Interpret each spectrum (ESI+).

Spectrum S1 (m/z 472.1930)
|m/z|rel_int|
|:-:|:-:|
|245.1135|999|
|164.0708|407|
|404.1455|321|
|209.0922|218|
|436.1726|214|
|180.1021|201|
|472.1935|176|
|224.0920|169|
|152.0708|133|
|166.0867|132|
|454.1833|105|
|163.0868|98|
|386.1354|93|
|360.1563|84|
Candidate ion formulas, none certain: C20H30N3O10+ (score 0.82, explains 96%). If right, neutral C20H29N3O10, [M+H]+. Assuming C20H30N3O10+: main product ions: 454.1833 C20H28N3O9+, 436.1726 C20H26N3O8+, 404.1455 C19H22N3O7+, 386.1354 C19H20N3O6+, 360.1563 C18H22N3O5+, 245.1135 C10H17N2O5+, 224.0920 C11H14NO4+, 209.0922 C10H13N2O3+, 180.1021 C10H14NO2+, 166.0867 C9H12NO2+, 164.0708 C9H10NO2+, 163.0868 C9H11N2O+, 152.0708 C8H10NO2+. Mass differences fit H2O to 454.1833, 2 H2O to 436.1726. Observed at 0.9 min.

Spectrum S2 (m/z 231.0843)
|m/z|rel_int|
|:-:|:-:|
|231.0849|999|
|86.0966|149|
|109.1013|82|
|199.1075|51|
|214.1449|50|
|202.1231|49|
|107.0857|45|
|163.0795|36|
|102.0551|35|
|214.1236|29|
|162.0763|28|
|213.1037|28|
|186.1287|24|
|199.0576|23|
Mass differences fit CH4O to 199.0576. Fragments with one fitting formula: 162.0763 C6H12NO4+, 107.0857 C8H11+, 102.0551 C4H8NO2+. Observed at 0.7 min.

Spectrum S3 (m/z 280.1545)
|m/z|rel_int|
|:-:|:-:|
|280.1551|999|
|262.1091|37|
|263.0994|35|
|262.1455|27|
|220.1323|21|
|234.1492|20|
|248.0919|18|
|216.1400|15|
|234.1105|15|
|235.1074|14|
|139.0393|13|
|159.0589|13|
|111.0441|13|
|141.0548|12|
Composition C15H22NO4+; not identified further. Observed at 1.5 min.
Peak formulas, by exact mass: 111.0441: C6H7O2+; 139.0393: C7H7O3+; 141.0548: C7H9O3+; 234.1492: C14H20NO2+; 280.1551: C15H22NO4+ (precursor)

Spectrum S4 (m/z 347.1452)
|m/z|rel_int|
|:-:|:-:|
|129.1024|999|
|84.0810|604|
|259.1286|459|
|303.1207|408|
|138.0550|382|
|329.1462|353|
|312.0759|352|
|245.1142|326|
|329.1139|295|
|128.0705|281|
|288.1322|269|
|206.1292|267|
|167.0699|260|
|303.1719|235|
Likely formula C14H22N2O8 ([M+H]+, ion C14H23N2O8+). A better scan would help confirm this. Observed at 0.9 min.
Peak formulas, by exact mass: 84.0810: C5H10N+; 128.0705: C6H10NO2+; 129.1024: C6H13N2O+; 138.0550: C7H8NO2+; 167.0699: C9H11O3+; 245.1142: C10H17N2O5+; 259.1286: C11H19N2O5+; 288.1322: C12H20N2O6+•
Chance of each structure for C14H22N2O8 [M+H]+: 23% Porphyra-334, COC1=C(NC(C(=O)O)C(C)O)CC(O)(CO)CC1=NCC(=O)O; 77% none of these

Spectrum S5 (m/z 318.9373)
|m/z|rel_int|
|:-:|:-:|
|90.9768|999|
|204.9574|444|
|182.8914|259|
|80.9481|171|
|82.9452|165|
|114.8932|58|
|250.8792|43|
Likely inorganic or metal-containing ion. Observed at 0.6 min.

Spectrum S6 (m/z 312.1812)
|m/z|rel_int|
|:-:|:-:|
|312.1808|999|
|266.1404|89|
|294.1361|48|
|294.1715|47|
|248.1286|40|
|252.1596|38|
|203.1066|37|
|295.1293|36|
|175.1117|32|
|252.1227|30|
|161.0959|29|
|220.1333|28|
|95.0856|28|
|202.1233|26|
Composition C16H26NO5+; not identified further. Observed at 0.7 min.
Peak formulas, by exact mass: 95.0856: C7H11+; 161.0959: C11H13O+; 175.1117: C12H15O+; 202.1233: C13H16NO+; 203.1066: C13H15O2+; 220.1333: C13H18NO2+; 248.1286: C14H18NO3+; 252.1227: C13H18NO4+; 252.1596: C14H22NO3+; 312.1808: C16H26NO5+ (precursor)

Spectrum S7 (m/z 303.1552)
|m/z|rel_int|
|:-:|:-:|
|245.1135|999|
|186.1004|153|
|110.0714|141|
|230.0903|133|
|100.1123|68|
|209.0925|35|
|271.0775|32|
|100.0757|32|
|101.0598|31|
Ion formula probably C13H23N2O6+. Observed at 1.0 min.
Peak formulas, by exact mass: 100.1123: C6H14N+; 230.0903: C9H14N2O5+•; 245.1135: C10H17N2O5+
Chance of each structure for C13H22N2O6 [M+H]+: 45% Palythinol, COC1=C(NCC(=O)O)CC(O)(CO)CC1=NC(C)CO; 55% none of these

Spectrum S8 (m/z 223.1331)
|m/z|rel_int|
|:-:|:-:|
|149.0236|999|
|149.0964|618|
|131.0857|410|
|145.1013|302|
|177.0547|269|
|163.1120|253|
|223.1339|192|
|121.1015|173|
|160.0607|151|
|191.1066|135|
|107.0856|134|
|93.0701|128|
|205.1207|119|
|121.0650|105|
Composition C13H19O3+; not identified further. Observed at 0.9 min.
Peak formulas, by exact mass: 93.0701: C7H9+; 107.0856: C8H11+; 121.0650: C8H9O+; 131.0857: C10H11+; 149.0964: C10H13O+; 163.1120: C11H15O+; 191.1066: C12H15O2+; 223.1339: C13H19O3+ (precursor)

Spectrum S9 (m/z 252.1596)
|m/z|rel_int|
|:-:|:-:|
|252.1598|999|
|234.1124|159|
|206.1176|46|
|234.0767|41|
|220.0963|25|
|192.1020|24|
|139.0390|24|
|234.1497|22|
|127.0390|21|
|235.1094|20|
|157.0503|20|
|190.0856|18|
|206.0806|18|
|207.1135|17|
Ion formula probably C14H22NO3+. Observed at 1.2 min.

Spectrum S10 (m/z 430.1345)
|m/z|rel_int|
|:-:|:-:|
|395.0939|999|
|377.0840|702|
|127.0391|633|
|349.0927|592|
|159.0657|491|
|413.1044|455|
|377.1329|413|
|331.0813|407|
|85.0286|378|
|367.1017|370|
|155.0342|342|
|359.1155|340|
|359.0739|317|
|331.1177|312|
Composition C18H24NO11+; not identified further. Observed at 1.4 min.
Peak formulas, by exact mass: 85.0286: C4H5O2+; 127.0391: C6H7O3+; 155.0342: C7H7O4+; 159.0657: C7H11O4+; 331.0813: C17H15O7+; 349.0927: C17H17O8+; 377.1329: C15H23NO10+•

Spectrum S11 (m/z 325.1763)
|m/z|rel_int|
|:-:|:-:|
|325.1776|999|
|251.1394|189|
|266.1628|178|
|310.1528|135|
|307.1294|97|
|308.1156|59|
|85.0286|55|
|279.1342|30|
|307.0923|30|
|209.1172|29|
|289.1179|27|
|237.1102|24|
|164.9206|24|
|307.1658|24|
Ion formula probably C16H25N2O5+. Observed at 0.7 min.
Peak formulas, by exact mass: 85.0286: C4H5O2+; 209.1172: C12H17O3+; 251.1394: C13H19N2O3+; 266.1628: C14H22N2O3+•; 279.1342: C14H19N2O4+; 307.1658: C16H23N2O4+; 310.1528: C15H22N2O5+•; 325.1776: C16H25N2O5+ (precursor)

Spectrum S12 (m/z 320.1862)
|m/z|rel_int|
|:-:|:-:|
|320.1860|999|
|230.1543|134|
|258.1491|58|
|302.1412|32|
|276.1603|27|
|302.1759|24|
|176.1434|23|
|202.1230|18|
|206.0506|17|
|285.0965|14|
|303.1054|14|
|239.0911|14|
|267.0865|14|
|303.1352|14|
Ion formula probably C18H26NO4+. Observed at 0.7 min.
Peak formulas, by exact mass: 176.1434: C12H18N+; 202.1230: C13H16NO+; 230.1543: C15H20NO+; 258.1491: C16H20NO2+; 276.1603: C16H22NO3+; 302.1759: C18H24NO3+; 320.1860: C18H26NO4+ (precursor)

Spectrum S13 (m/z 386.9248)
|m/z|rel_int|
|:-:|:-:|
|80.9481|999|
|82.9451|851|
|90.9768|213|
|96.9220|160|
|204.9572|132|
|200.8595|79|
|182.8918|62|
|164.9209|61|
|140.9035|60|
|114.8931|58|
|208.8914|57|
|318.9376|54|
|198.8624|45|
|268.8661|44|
Likely inorganic or metal-containing ion. Observed at 0.6 min.

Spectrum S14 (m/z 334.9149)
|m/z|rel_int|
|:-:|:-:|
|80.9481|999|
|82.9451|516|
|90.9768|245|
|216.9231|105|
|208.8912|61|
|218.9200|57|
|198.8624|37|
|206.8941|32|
Likely inorganic or metal-containing ion. Observed at 0.6 min.

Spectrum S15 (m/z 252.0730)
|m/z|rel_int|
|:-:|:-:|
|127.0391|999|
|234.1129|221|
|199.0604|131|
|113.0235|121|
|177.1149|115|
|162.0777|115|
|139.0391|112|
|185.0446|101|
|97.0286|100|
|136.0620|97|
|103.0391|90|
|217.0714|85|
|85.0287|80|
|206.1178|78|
[M+H]+ of C9H9N5O4; best candidate, uncertain: 2-(9H-purin-6-ylamino)butanedioic acid, O=C(O)CC(Nc1ncnc2[nH]cnc12)C(=O)O. Likely class: Carboxylic acids and derivatives. Observed at 1.0 min.
Peak formulas, by exact mass: 85.0287: C4H5O2+; 97.0286: C5H5O2+; 103.0391: C4H7O3+; 113.0235: C5H5O3+; 127.0391: C6H7O3+; 136.0620: C5H6N5+; 162.0777: C7H8N5+
Chance of each structure for C9H9N5O4 [M+H]+: 52% 2-(9H-purin-6-ylamino)butanedioic acid, O=C(O)CC(Nc1ncnc2[nH]cnc12)C(=O)O; 48% none of these

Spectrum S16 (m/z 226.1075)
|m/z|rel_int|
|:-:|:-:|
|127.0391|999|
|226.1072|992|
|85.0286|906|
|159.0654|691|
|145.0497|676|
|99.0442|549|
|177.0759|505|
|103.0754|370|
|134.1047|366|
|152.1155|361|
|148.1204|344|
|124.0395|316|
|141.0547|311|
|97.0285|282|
Candidate ion formulas, none certain: C11H16NO4+ (score 0.85, explains 72%). If right, neutral C11H15NO4, [M+H]+. Assuming C11H16NO4+: assigned ions: 159.0654 C7H11O4+, 145.0497 C6H9O4+, 141.0547 C7H9O3+, 127.0391 C6H7O3+, 124.0395 C6H6NO2+, 103.0754 C5H11O2+, 99.0442 C5H7O2+, 97.0285 C5H5O2+, 85.0286 C4H5O2+. Observed at 1.0 min.

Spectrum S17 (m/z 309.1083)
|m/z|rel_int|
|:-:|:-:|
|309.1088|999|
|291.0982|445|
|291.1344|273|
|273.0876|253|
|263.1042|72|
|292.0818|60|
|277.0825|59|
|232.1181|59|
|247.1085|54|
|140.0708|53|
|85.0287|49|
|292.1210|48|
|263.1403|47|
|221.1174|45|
Likely formula C14H16N2O6 ([M+H]+, ion C14H17N2O6+). Observed at 1.4 min.
Peak formulas, by exact mass: 85.0287: C4H5O2+; 140.0708: C7H10NO2+; 221.1174: C13H17O3+; 247.1085: C13H15N2O3+; 273.0876: C14H13N2O4+; 277.0825: C13H13N2O5+; 291.0982: C14H15N2O5+; 292.0818: C14H14NO6+; 309.1088: C14H17N2O6+ (precursor)

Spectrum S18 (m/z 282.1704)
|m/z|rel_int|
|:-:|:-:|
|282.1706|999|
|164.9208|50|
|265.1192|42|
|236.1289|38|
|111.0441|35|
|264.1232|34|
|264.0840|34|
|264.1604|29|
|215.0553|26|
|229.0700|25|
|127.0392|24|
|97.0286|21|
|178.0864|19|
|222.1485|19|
Composition C15H24NO4+; not identified further. A better scan would help confirm this. Observed at 0.8 min.
Peak formulas, by exact mass: 97.0286: C5H5O2+; 111.0441: C6H7O2+; 127.0392: C6H7O3+; 178.0864: C10H12NO2+; 222.1485: C13H20NO2+; 236.1289: C13H18NO3+; 264.1604: C15H22NO3+; 282.1706: C15H24NO4+ (precursor)

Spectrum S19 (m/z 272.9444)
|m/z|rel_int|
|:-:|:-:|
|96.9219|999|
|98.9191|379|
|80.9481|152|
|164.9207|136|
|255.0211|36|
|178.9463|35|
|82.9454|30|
Likely inorganic or metal-containing ion. Observed at 0.6 min.

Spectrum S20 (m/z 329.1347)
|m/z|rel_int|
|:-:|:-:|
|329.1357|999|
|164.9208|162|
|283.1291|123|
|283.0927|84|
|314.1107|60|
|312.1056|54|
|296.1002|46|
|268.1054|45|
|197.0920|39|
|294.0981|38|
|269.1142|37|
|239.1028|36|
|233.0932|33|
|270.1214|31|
Composition C14H21N2O7+; not identified further. Likely class: Carboxylic acids and derivatives. Observed at 0.8 min.
Peak formulas, by exact mass: 197.0920: C9H13N2O3+; 233.0932: C12H13N2O3+; 239.1028: C11H15N2O4+; 268.1054: C12H16N2O5+•; 269.1142: C12H17N2O5+; 270.1214: C12H18N2O5+•; 283.0927: C12H15N2O6+; 283.1291: C13H19N2O5+; 294.0981: C14H16NO6+; 296.1002: C13H16N2O6+•; 314.1107: C13H18N2O7+•; 329.1357: C14H21N2O7+ (precursor)

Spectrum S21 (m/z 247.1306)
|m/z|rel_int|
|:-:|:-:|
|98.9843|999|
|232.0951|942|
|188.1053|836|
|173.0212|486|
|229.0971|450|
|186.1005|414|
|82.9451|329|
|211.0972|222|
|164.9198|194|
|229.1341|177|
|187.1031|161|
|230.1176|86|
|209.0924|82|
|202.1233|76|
Composition C13H20NaO3+; not identified further. Another ion of the same compound would help confirm this. Observed at 0.6 min.

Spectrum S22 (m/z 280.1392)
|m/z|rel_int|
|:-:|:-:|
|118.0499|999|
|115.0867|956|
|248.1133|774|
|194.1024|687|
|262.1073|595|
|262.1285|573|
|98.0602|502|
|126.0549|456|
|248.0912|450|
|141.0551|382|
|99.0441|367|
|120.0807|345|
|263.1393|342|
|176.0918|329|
Likely formula C11H21NO7 ([M+H]+, ion C11H22NO7+). Observed at 1.0 min.
Peak formulas, by exact mass: 98.0602: C5H8NO+; 99.0441: C5H7O2+; 118.0499: C4H8NO3+; 120.0807: C8H10N+; 126.0549: C6H8NO2+; 141.0551: C7H9O3+; 176.0918: C7H14NO4+; 194.1024: C7H16NO5+; 248.1133: C10H18NO6+; 262.1285: C11H20NO6+

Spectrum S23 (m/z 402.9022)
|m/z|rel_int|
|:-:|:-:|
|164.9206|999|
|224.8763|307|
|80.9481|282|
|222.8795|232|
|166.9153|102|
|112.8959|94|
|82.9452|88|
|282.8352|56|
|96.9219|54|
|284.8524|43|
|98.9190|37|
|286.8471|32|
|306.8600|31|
Likely inorganic or metal-containing ion. Observed at 0.6 min.

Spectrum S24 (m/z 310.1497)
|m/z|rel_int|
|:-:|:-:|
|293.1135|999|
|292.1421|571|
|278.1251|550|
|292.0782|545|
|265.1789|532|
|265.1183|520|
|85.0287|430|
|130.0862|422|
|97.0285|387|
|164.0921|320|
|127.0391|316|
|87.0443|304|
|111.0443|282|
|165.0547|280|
Likely formula C12H23NO8 ([M+H]+, ion C12H24NO8+). Observed at 0.8 min.
Peak formulas, by exact mass: 85.0287: C4H5O2+; 87.0443: C4H7O2+; 97.0285: C5H5O2+; 111.0443: C6H7O2+; 127.0391: C6H7O3+; 130.0862: C6H12NO2+; 164.0921: C6H14NO4+; 165.0547: C9H9O3+

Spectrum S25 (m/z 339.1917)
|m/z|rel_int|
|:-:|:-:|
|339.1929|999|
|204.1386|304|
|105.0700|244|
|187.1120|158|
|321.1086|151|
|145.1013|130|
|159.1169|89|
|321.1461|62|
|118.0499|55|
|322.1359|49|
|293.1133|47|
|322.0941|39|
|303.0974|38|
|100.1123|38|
Candidate ion formulas, none certain: C17H27N2O5+ (score 0.84, explains 59%). If right, neutral C17H26N2O5, [M+H]+. Assuming C17H27N2O5+: main product ions: 204.1386 C13H18NO+, 187.1120 C13H15O+, 159.1169 C12H15+, 118.0499 C4H8NO3+, 105.0700 C8H9+, 100.1123 C6H14N+. Observed at 1.1 min.

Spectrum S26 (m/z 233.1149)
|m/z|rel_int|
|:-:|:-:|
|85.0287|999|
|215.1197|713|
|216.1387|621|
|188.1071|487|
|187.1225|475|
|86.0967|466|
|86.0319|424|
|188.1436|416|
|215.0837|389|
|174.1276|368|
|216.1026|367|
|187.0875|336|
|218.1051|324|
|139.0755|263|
Fragments with one fitting formula: 139.0755 C8H11O2+, 86.0967 C5H12N+, 85.0287 C4H5O2+. Possible markers: 86.0967 (leucine or isoleucine immonium). Observed at 0.7 min.

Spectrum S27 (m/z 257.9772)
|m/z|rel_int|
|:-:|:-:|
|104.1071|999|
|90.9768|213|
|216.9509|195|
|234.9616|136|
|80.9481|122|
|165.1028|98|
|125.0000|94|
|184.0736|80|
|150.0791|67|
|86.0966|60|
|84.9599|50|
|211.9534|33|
Likely inorganic or metal-containing ion. A better scan would help confirm this. Observed at 0.6 min.

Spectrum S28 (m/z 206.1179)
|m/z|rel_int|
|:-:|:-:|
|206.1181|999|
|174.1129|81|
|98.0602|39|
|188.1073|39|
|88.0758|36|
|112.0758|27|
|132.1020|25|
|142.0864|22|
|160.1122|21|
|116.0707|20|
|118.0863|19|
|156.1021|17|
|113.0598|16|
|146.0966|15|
Ion formula probably C12H16NO2+. Observed at 0.7 min.
Peak formulas, by exact mass: 88.0758: C4H10NO+; 98.0602: C5H8NO+; 112.0758: C6H10NO+; 113.0598: C6H9O2+; 116.0707: C5H10NO2+; 118.0863: C5H12NO2+; 142.0864: C7H12NO2+; 146.0966: C10H12N+; 156.1021: C8H14NO2+; 160.1122: C11H14N+; 188.1073: C12H14NO+; 206.1181: C12H16NO2+ (precursor)

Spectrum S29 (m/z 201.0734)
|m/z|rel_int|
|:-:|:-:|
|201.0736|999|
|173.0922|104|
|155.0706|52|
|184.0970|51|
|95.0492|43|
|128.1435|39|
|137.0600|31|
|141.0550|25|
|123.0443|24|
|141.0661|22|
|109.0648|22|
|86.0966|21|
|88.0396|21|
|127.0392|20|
Fragments with one fitting formula: 141.0661 C6H9N2O2+, 127.0392 C6H7O3+. Observed at 0.9 min.

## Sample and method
Source given for the study: Ocean Environmental Samples
Acquired on: Q Exactive
Run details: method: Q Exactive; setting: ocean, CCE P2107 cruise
Title: 220420 CCEP2107JA EnvMetabOrbi
Accession: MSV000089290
